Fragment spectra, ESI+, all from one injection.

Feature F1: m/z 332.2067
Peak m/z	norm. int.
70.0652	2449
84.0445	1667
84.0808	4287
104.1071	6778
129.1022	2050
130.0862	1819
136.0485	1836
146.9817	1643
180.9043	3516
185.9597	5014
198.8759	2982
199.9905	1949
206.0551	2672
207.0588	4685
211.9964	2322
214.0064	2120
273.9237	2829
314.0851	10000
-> Tentative composition C16H30NO6+. This spectrum alone may not be enough to confirm it. Some main peaks are unassigned, so the spectrum may be mixed. Eluted at 0.2 min.

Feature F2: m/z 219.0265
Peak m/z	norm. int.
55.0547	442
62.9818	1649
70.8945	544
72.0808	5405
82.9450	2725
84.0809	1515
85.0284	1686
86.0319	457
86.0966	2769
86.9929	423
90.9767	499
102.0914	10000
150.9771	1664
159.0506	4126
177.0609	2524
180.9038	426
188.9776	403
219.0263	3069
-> Small ions: 85.0284 C4H5O2+. Eluted at 0.3 min.

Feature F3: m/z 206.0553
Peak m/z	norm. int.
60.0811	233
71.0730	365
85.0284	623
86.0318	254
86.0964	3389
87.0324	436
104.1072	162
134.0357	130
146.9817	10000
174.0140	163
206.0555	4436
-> Likely Phosphocholine, C[N+](C)(C)CCOP(=O)([O-])O (C5H14NO4P, [M+Na]+). Class: Organic phosphoric acids and derivatives. Eluted at 0.3 min.
Ranked candidates for C5H14NO4P [M+Na]+: Phosphocholine, C[N+](C)(C)CCOP(=O)([O-])O, p=90%; not listed, p=10%
Annotated peaks: 86.0964 C5H12N+ loss of H2NaO4P; 146.9817 C2H5NaO4P+ loss of C3H9N; 206.0555 C5H14NNaO4P+ (precursor)

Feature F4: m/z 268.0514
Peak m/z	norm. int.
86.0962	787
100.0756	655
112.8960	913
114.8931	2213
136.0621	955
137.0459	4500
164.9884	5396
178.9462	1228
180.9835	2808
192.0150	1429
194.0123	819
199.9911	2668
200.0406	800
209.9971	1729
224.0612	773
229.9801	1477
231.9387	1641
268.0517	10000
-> Precursor loses CO2 to 224.0612. Small ions: 137.0459 C5H5N4O+, 136.0621 C5H6N5+. Often a marker: 136.0621 (protonated adenine); isomers are possible. Eluted at 0.3 min.

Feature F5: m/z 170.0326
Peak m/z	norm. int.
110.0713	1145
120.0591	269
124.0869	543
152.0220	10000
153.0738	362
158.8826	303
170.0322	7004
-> Likely Creatine, CN(CC(=O)O)C(=N)N (C4H9N3O2, [M+K]+). Class: Carboxylic acids and derivatives. This ion alone may not settle the call. Eluted at 0.3 min.
Annotated peaks: 152.0220 C4H7KN3O+ loss of H2O; 170.0322 C4H9KN3O2+ (precursor)

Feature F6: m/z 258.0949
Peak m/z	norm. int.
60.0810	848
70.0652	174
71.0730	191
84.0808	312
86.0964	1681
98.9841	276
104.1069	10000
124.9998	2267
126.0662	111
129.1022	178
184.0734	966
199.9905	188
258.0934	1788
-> [M+Na]+ of C9H17NO6; a weak lead is Methyl 2-acetamido-2-deoxy-glucopyranoside, COC1OC(CO)C(O)C(O)C1NC(C)=O or something close to it. This ion alone may not settle the call. Eluted at 0.3 min.
Annotated peaks: 60.0810 C3H10N+ loss of C6H7NaO6; 86.0964 C5H12N+ loss of C4H5NaO6; 104.1069 C5H14NO+ loss of C4H3NaO5; 258.0934 C9H17NNaO6+ (precursor)

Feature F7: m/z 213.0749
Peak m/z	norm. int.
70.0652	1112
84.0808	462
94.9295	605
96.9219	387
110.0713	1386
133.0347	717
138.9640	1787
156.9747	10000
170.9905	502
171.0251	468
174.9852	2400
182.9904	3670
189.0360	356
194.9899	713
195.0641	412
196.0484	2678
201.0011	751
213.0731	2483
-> Tentative composition C6H14KN4O2+. This scan alone may not settle the call. Eluted at 0.3 min.

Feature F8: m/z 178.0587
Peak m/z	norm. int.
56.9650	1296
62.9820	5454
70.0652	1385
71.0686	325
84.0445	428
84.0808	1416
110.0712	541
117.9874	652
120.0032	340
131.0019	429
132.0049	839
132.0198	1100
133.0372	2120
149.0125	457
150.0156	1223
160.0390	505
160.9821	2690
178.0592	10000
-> Tentative composition C6H9N3NaO2+. This scan alone may not settle the call. Eluted at 0.3 min.

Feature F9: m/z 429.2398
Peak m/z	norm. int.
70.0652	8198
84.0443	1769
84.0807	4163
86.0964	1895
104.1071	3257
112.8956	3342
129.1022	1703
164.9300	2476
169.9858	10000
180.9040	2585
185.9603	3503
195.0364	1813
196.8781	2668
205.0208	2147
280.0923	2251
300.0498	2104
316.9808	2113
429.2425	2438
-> Small ions: 129.1022 C6H13N2O+, 104.1071 C5H14NO+, 86.0964 C5H12N+, 84.0807 C5H10N+, 84.0443 C4H6NO+, 70.0652 C4H8N+. Often a marker: 104.1071 (choline), 86.0964 (leucine or isoleucine immonium), 84.0807 (lysine or pipecolate immonium); isomers are possible. Eluted at 0.3 min.

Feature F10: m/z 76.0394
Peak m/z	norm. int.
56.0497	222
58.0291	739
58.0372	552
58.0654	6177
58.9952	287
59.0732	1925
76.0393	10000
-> Likely formula C2H5NO2 ([M+H]+, ion C2H6NO2+). Eluted at 0.3 min.

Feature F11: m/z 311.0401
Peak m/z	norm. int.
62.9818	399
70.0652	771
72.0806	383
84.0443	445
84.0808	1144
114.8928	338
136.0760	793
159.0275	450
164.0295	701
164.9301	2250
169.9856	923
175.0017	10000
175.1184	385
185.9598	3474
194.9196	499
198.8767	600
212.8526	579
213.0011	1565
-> Small ions: 84.0808 C5H10N+, 70.0652 C4H8N+. Eluted at 0.3 min.

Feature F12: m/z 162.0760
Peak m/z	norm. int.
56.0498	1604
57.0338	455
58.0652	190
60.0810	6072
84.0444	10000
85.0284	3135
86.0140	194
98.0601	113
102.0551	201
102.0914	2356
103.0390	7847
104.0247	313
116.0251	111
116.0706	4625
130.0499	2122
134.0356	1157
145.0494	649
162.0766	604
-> [M+H]+ of C6H11NO4; best candidate, uncertain: Glutamic acid gamma methyl ester, COC(=O)CCC(N)C(=O)O. Class: Carboxylic acids and derivatives. Eluted at 0.4 min.
Ranked candidates for C6H11NO4 [M+H]+: Glutamic acid gamma methyl ester, COC(=O)CCC(N)C(=O)O, p=68%; methyl glutamate, COC(=O)C(N)CCC(=O)O, p=3%; not listed, p=29%
Annotated peaks: 56.0498 C3H6N+ loss of C3H6O4; 57.0338 C3H5O+ loss of C3H7NO3; 60.0810 C3H10N+ loss of C3H2O4; 84.0444 C4H6NO+ loss of C2H6O3; 85.0284 C4H5O2+ loss of C2H7NO2; 103.0390 C4H7O3+ loss of C2H5NO; 116.0706 C5H10NO2+ loss of CH2O2; 130.0499 C5H8NO3+ loss of CH4O; 145.0494 C6H9O4+ loss of NH3; 162.0766 C6H12NO4+ (precursor)

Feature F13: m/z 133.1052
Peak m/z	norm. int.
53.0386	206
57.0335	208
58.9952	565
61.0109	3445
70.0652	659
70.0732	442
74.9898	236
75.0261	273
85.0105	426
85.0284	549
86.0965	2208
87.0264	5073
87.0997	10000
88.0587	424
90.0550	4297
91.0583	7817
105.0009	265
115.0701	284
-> The ion is C6H14NO2+. What was isolated is the M+1 isotope of that ion. Eluted at 0.4 min.

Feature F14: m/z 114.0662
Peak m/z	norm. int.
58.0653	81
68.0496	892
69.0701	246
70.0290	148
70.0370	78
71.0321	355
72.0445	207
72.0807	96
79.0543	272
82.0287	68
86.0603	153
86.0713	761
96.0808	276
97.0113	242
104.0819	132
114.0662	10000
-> The ion is C4H8N3O+. Eluted at 0.4 min.

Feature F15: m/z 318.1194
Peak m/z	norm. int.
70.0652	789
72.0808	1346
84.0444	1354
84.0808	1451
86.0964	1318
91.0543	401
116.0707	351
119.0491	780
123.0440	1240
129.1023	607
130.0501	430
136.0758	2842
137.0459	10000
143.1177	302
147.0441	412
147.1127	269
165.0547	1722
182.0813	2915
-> Ranked ion formulas (unconfirmed): C14H16N5O4+ (score 0.67, explains 98%); C14H24NO3S2+ (score 0.29, explains 91%). The first would be C14H15N5O4 as [M+H]+. Under C14H16N5O4+: main product ions: 182.0813 C9H12NO3+, 165.0547 C9H9O3+, 147.0441 C9H7O2+, 137.0459 C5H5N4O+, 136.0758 C8H10NO+, 130.0501 C5H8NO3+, 123.0440 C7H7O2+, 119.0491 C8H7O+, 91.0543 C7H7+, 84.0808 C5H10N+, 84.0444 C4H6NO+, 72.0808 C4H10N+, 70.0652 C4H8N+. Eluted at 0.4 min.

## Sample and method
Organism or sample type: Mus musculus
Acquired on: Q Exactive
Treatment: uninfected control
Method: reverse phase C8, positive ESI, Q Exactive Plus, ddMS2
Health: healthy
Time: 89 days post infection
Setting: 5 cm from anus
Material: large intestine tissue
Data set: Mice GIMap Large-Intestine Positive
